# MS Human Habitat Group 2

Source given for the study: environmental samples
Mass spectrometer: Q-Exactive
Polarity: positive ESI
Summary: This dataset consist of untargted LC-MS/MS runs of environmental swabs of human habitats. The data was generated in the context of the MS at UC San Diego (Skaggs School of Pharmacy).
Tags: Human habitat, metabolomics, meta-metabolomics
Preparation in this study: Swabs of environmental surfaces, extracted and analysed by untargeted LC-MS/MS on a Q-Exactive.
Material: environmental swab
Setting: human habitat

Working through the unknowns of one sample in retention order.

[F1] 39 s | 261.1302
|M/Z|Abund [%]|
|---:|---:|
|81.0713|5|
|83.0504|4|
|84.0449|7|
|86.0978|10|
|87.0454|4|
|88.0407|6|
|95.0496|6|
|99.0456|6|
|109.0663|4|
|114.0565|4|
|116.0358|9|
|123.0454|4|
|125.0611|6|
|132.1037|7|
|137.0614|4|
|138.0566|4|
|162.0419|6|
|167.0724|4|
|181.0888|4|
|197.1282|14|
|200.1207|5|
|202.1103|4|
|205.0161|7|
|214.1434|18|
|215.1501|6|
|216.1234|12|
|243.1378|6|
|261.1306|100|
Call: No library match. No formula scored well. Low-mass fragments fit 95.0496 C6H7O+.

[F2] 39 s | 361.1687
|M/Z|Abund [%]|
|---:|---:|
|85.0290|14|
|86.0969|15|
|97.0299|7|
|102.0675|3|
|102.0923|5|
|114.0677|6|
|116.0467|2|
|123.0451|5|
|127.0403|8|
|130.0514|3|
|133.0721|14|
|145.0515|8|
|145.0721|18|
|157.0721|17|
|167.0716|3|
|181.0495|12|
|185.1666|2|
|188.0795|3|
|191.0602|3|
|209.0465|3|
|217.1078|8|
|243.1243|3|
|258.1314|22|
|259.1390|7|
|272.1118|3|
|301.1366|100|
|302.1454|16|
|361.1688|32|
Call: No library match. Tentative formulas, best first: C18H25N4O2S+, score 0.28. Low-mass fragments fit 86.0969 C5H12N+, 85.0290 C4H5O2+.

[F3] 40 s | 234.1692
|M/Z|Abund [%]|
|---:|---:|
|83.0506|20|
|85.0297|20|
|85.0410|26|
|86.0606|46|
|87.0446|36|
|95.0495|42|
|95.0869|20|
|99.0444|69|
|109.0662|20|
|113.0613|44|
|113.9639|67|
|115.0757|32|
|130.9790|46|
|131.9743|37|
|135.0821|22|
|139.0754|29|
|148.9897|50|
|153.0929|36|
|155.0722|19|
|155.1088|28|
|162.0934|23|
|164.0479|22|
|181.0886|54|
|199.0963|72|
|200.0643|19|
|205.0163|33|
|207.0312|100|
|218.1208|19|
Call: Tentative composition C11H24NO4+. Much of the strong signal is not assigned to this ion.

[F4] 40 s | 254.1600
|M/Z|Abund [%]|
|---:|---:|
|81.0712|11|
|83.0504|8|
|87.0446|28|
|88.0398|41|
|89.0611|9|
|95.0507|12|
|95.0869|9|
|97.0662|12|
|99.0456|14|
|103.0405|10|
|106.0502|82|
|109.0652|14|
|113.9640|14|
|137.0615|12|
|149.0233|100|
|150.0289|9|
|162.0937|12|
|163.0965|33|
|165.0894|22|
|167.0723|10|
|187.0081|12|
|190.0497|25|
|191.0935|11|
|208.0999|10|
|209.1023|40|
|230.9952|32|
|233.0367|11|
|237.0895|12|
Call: The ion is C10H24NO6+. This scan alone may not settle the call.

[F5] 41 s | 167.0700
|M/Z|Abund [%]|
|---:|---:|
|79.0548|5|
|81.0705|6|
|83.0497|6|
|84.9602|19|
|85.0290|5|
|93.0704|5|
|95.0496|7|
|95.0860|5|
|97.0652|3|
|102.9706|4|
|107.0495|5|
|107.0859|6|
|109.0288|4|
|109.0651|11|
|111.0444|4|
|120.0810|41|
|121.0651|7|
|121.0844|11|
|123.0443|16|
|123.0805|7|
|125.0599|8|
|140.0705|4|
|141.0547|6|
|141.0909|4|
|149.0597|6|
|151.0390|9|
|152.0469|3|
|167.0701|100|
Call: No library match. No formula scored well. Precursor loses H2O to 149.0597, C2H2O to 125.0599, CH2O2 to 121.0651, C3H2O3 to 81.0705. Low-mass fragments fit 141.0547 C7H9O3+, 125.0599 C7H9O2+, 123.0443 C7H7O2+, 121.0651 C8H9O+, 111.0444 C6H7O2+, 109.0651 C7H9O+, 109.0288 C6H5O2+, 107.0859 C8H11+, 107.0495 C7H7O+, 97.0652 C6H9O+, 95.0860 C7H11+, 95.0496 C6H7O+, 93.0704 C7H9+, 85.0290 C4H5O2+, 83.0497 C5H7O+, 81.0705 C6H9+, 79.0548 C6H7+.

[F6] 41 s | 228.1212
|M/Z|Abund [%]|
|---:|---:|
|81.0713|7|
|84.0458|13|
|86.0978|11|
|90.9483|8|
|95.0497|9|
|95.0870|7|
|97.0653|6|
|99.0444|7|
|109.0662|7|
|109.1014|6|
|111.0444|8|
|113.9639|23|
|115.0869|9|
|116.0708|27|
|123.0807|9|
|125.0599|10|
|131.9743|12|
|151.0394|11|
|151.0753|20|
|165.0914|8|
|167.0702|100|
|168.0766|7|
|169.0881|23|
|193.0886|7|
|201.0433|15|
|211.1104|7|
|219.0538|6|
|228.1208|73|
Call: Tentative composition C9H19NNaO4+. Another ion of the same compound would help confirm this. Much of the strong signal is not assigned to this ion.

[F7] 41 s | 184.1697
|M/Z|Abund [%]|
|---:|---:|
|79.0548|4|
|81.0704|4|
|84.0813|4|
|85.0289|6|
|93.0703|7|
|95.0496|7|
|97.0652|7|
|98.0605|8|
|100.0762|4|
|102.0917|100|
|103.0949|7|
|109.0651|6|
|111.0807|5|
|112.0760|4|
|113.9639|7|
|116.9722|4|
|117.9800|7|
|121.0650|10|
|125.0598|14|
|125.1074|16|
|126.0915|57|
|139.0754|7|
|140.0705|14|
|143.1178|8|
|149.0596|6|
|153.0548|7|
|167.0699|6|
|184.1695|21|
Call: Likely formula C11H21NO ([M+H]+, ion C11H22NO+). Confidence 0.75.
Peak formulas, by exact mass: 79.0548 = C6H7+; 81.0704 = C6H9+; 84.0813 = C5H10N+; 93.0703 = C7H9+; 95.0496 = C6H7O+; 97.0652 = C6H9O+; 98.0605 = C5H8NO+; 100.0762 = C5H10NO+; 102.0917 = C5H12NO+; 111.0807 = C7H11O+; 112.0760 = C6H10NO+; 126.0915 = C7H12NO+; 184.1695 = C11H22NO+ precursor

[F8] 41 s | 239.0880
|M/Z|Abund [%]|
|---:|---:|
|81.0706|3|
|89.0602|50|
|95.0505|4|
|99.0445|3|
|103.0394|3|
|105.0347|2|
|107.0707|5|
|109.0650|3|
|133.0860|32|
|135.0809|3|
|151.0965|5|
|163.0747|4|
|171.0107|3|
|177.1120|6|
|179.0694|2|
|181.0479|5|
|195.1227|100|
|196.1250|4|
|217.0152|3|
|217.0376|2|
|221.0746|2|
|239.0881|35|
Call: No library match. No formula scored well. Low-mass fragments fit 133.0860 C6H13O3+, 107.0707 C4H11O3+, 89.0602 C4H9O2+. Possible markers: 133.0860 (polyethylene glycol unit), 89.0602 (polyethylene glycol unit).
